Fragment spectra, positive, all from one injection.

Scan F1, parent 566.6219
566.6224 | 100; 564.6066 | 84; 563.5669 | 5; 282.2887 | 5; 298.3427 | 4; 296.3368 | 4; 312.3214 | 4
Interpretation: Likely formula C38H80NO ([M]+, ion C38H80NO+). RT = 673 s

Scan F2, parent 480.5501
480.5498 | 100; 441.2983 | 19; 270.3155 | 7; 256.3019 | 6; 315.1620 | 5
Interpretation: Ion formula C33H70N+; adduct and structure open. RT = 688 s

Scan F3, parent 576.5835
576.5831 | 100 [precursor]; 295.3122 | 38 [C19H39N2+]; 283.2656 | 22; 282.2797 | 16 [C18H36NO+]; 255.2324 | 10; 267.2828 | 9; 296.3136 | 8; 284.2723 | 7 [C16H34N3O+]
Interpretation: Likely formula C37H74N3O ([M]+, ion C37H74N3O+). Likely class: Fatty Acyls. Estimated probability 0.85. RT = 702 s.
Ranked candidates: CCCCCCCCCCCCCCCC(=O)NCC[N+]1(C)CCN=C1CCCCCCCCCCCCCCC as [M]+ 46%; CCCCCCCCCCCCCCCCC1=NCCN1CCNC(=O)CCCCCCCCCCCCCCC as [M+H]+ 12%; CCCCCCCCCCCCCCCC(=O)NCCN1CC[N+](C)=C1CCCCCCCCCCCCCCC as [M]+ 3%; not listed 39%

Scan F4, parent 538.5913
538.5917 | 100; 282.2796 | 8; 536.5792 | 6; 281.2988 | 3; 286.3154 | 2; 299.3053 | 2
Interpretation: Tentative composition C36H76NO+. RT = 632 s

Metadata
Source given for the study: Homo sapiens
Instrument: maXis
Health: no asthma
Material: child mattress dust
Project: Mattress Dust
